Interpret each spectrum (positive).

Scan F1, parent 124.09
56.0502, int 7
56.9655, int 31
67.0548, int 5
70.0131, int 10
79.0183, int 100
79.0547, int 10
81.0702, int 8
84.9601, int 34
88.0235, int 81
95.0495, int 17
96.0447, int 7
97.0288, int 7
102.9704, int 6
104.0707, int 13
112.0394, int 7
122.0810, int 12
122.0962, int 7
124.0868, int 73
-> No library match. No formula scored well. Small ions: 95.0495 C6H7O+, 81.0702 C6H9+, 79.0547 C6H7+. RT 3.8 min.

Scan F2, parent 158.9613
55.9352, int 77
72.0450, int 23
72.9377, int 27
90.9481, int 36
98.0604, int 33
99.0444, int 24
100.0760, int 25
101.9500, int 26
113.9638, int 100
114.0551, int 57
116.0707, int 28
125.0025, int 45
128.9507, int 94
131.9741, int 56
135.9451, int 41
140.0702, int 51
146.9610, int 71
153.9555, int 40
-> Probably not a sample metabolite as such: iron adduct ion, FeC3H5NO3+. RT 3.8 min.

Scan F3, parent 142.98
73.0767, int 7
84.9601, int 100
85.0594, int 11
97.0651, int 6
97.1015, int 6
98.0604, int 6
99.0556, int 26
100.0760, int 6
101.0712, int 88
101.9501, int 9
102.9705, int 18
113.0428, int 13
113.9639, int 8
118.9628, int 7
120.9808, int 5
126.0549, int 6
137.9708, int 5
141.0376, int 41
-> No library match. No formula scored well. RT 3.8 min.

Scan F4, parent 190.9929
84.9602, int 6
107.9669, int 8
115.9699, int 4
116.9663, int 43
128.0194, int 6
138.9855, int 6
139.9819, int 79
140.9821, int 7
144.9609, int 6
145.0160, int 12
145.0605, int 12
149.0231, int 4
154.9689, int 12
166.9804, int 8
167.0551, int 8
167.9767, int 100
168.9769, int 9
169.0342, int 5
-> Reads as inorganic or metal-containing ion. RT 3.8 min.

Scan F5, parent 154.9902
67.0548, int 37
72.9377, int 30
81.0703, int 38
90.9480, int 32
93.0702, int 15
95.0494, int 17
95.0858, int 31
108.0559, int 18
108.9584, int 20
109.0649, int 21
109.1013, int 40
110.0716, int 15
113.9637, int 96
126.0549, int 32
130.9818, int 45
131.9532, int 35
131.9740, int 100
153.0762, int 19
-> Probably not a sample metabolite as such: iron adduct ion, FeC4H7N2O+. RT 3.9 min.

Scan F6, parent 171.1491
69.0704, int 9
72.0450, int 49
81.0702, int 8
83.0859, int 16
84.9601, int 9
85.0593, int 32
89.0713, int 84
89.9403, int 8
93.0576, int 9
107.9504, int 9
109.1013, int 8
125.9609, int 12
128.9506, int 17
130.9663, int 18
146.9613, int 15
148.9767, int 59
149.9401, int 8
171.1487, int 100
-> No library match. No formula scored well. Small ions: 109.1013 C8H13+, 89.0713 C3H9N2O+, 83.0859 C6H11+, 81.0702 C6H9+, 72.0450 C3H6NO+, 69.0704 C5H9+. RT 3.9 min.

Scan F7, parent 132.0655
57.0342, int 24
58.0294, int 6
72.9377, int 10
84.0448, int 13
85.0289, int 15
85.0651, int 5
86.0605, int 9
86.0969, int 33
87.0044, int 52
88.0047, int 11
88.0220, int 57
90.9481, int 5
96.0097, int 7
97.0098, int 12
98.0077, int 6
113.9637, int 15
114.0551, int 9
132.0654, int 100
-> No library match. No formula scored well. Small ions: 114.0551 C5H8NO2+, 86.0605 C4H8NO+, 85.0651 C5H9O+, 85.0289 C4H5O2+, 84.0448 C4H6NO+, 58.0294 C2H4NO+. Commonly read as 84.0448 (glutamate or glutamine fragment), though other structures fit. RT 3.9 min.

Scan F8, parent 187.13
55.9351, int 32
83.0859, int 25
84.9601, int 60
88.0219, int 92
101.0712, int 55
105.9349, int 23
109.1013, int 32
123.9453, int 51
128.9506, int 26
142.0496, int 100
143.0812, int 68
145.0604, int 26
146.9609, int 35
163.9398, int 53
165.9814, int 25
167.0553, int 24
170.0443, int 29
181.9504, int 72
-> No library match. No formula scored well. RT 3.9 min.

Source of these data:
Source: Nostoc punctiforme
Mass spectrometer: Q Exactive
Preparation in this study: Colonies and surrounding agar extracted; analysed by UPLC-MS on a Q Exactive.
Sample metadata: genotype: pks2 knockout; medium: BG11 agar (with nitrogen); strain: ATCC 29133 (PCC 73102); extract: colony and surrounding agar
Project: Nostoc punctiforme ATCC 29133
MassIVE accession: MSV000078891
